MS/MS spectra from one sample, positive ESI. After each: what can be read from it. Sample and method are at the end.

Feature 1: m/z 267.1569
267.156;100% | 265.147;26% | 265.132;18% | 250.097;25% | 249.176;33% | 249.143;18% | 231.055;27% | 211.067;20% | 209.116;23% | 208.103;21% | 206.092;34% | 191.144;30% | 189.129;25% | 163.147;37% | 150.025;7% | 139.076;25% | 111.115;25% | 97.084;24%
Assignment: Tentative composition C15H23O4+. A better scan would help confirm this. RT = 1.9 min

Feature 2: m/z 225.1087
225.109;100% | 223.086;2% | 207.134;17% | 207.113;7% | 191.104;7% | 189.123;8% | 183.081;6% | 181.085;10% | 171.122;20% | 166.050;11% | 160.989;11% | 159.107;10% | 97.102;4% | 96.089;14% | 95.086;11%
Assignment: Tentative composition C10H18NaO4+. A better scan would help confirm this. RT = 1.9 min

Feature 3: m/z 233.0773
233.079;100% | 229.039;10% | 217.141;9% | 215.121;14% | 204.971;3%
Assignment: Tentative composition C11H14NaO4+. A better scan would help confirm this. RT = 1.9 min

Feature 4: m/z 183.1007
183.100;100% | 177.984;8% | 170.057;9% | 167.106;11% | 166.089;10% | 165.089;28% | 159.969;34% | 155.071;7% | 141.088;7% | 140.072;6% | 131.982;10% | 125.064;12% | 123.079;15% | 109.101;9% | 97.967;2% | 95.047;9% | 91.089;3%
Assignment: C10H15O3+; most likely C10H14O3 as [M+H]+. No structure assigned. RT = 1.9 min

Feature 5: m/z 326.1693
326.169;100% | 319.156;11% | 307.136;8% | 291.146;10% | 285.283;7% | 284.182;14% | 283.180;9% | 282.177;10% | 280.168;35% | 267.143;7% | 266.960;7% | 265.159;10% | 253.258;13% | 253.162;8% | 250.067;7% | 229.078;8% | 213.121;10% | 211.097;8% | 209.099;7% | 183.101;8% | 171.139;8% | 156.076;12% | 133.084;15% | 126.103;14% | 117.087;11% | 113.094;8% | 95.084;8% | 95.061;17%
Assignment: Tentative composition C15H24N3O5+. A better scan would help confirm this. RT = 2.0 min

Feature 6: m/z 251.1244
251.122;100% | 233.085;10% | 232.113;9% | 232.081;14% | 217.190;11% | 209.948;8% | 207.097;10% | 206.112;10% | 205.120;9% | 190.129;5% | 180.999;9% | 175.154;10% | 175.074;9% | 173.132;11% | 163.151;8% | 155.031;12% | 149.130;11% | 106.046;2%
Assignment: Neutral losses: CH2O2 to 205.120. Formula: undetermined. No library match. RT = 2.0 min

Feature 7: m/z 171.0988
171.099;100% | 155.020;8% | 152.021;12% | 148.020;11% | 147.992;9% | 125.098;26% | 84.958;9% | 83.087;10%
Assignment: Tentative composition C7H16NaO3+. A better scan would help confirm this. RT = 2.1 min

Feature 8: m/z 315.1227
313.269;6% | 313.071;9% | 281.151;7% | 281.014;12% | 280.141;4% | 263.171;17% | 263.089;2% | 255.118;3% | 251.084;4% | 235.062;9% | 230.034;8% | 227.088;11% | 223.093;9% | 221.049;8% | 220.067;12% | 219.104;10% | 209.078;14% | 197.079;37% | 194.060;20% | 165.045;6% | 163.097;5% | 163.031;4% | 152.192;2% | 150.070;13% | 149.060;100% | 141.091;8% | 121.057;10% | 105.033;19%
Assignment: Tentatively Diethylene glycol dibenzoate, O=C(OCCOCCOC(=O)c1ccccc1)c1ccccc1 or a related isomer (C18H18O5, [M+H]+). RT = 2.1 min

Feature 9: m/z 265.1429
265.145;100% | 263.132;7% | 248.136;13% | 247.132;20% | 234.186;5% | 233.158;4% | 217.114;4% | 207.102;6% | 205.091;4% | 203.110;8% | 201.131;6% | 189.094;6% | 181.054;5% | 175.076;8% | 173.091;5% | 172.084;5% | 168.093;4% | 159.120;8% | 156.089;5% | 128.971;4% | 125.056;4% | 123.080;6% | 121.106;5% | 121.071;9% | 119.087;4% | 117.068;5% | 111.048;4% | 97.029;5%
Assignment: C15H21O4+; most likely C15H20O4 as [M+H]+. No structure assigned. RT = 2.1 min

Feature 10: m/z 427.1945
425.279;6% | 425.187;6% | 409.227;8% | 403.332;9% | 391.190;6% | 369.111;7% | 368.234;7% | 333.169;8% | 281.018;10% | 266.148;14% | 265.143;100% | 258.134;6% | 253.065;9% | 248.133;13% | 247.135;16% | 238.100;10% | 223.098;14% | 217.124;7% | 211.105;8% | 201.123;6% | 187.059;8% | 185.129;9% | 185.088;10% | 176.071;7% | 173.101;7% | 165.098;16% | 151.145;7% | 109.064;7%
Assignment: Tentative composition C21H31O9+. (p = 0.60). RT = 2.1 min.
Peak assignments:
- 333.169 = C19H25O5+ (loss of C2H6O4)
- 265.143 = C15H21O4+
- 223.098 = C12H15O4+
- 187.059 = C8H11O5+
- 109.064 = C7H9O+

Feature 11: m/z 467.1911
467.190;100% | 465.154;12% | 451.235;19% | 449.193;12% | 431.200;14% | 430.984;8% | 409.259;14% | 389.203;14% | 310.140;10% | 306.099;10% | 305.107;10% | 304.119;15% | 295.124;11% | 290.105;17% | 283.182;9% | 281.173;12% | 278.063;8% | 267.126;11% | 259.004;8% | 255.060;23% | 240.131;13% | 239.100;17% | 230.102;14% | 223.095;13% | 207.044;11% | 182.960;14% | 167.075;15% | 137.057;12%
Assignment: Tentative composition C21H32NaO10+. This ion alone may not settle the call. Much of the strong signal is not assigned to this ion. RT = 2.1 min

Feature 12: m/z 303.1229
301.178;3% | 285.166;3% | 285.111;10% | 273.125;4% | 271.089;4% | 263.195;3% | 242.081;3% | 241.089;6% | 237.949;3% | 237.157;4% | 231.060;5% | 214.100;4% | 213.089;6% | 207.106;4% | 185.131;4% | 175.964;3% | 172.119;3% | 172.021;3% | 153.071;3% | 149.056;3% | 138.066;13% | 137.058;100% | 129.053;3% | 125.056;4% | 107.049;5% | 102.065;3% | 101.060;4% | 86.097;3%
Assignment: The ion is C17H19O5+. A better scan would help confirm this. Much of the strong signal is not assigned to this ion. RT = 2.1 min

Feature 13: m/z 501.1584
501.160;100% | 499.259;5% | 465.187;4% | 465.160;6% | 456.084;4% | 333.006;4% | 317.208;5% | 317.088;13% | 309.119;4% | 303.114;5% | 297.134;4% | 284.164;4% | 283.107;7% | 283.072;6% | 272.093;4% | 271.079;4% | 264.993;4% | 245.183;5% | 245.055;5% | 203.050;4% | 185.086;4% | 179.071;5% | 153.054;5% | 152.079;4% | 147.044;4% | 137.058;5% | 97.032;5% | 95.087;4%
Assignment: Tentative composition C20H30NaO13+. A better scan would help confirm this. (p = 0.68). RT = 2.1 min.
Peak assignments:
- 501.160 = C20H30NaO13+ precursor
- 317.088 = C13H17O9+
- 309.119 = C12H21O9+
- 297.134 = C15H21O6+
- 264.993 = C9H6NaO8+
- 179.071 = C10H11O3+
- 153.054 = C8H9O3+
- 147.044 = C9H7O2+
- 137.058 = C6H10NaO2+

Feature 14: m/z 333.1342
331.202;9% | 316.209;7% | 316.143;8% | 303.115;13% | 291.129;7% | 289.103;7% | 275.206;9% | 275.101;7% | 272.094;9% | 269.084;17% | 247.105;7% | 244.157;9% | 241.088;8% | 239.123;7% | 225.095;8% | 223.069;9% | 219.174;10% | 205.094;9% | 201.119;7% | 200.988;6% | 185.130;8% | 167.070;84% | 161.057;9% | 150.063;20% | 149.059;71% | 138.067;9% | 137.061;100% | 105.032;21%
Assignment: Tentative composition C18H21O6+. A better scan would help confirm this. (p = 0.79). RT = 2.1 min.
Peak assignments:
- 167.070 = C9H11O3+
- 149.059 = C9H9O2+
- 137.061 = C8H9O2+
- 105.032 = C7H5O+

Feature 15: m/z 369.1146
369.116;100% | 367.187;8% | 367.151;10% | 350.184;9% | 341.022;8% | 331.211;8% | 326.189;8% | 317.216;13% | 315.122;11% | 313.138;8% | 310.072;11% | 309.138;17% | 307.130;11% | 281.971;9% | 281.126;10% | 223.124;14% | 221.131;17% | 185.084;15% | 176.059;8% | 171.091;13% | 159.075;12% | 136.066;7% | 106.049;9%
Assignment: The ion is C15H22NaO9+. This ion alone may not settle the call. RT = 2.2 min

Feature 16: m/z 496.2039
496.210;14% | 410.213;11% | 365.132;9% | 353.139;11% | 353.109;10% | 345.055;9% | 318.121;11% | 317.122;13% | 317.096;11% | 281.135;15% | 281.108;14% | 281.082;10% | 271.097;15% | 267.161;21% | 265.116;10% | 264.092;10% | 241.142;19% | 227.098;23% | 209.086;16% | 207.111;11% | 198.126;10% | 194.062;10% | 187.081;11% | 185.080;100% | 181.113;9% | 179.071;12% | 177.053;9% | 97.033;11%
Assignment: The ion is C20H34NO13+. A better scan would help confirm this. (p = 0.95). RT = 2.2 min.
Peak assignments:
- 353.109 = C13H21O11+
- 317.122 = C14H21O8+
- 271.097 = C16H15O4+
- 241.142 = C13H21O4+
- 198.126 = C14H16N+
- 185.080 = C9H13O4+
- 179.071 = C10H11O3+

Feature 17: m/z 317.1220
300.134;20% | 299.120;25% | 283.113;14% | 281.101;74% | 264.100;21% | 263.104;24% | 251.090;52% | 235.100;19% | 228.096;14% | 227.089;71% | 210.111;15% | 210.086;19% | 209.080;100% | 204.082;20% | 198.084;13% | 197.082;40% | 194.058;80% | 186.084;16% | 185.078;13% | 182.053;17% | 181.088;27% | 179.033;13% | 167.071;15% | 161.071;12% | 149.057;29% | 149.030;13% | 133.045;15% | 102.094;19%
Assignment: The ion is C14H21O8+. A better scan would help confirm this. RT = 2.2 min

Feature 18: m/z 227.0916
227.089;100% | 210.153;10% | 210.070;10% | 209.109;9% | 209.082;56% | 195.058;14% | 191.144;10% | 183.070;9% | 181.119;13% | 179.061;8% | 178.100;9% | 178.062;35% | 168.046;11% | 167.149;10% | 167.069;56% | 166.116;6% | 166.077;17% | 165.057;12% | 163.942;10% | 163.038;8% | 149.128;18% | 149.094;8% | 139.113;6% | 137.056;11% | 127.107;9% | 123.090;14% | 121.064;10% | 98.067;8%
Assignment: C11H15O5+; most likely C11H14O5 as [M+H]+. No structure assigned. RT = 2.3 min

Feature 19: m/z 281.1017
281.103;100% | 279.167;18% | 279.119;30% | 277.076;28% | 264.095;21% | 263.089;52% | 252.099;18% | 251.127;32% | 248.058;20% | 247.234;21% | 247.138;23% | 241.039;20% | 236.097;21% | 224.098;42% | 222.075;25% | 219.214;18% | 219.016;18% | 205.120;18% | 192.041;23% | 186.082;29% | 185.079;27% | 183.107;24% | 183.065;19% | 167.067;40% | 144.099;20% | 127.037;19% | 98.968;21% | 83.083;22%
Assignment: Tentative composition C14H17O6+. A better scan would help confirm this. RT = 2.3 min

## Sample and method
Species: Homo sapiens
Acquired on: maXis
Preparation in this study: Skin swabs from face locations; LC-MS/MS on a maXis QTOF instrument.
Treatment: Colgate facial cleanser
Time: day 1, 8 hours after first use
Material: facial skin swab
Dataset: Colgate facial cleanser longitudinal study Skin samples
